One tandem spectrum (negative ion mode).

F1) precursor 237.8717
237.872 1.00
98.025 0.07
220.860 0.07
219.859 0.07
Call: Reads as inorganic or metal-containing ion. This scan alone may not settle the call. Elutes at 0.2 min. Energy setting: 30.

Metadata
Mass spectrometer: Thermo Orbitrap Exploris 120
Sample metadata: group: thermophile; material: sterilized milk culture; treatment: thermophilic isolate inoculated, 55 C for 48 hours; strain: isolate CR2; method: negative ion mode; chromatography: Reversed phase; ACQUITY UPLC HSS T3 (150 x 2.1mm,1.8um)
Project: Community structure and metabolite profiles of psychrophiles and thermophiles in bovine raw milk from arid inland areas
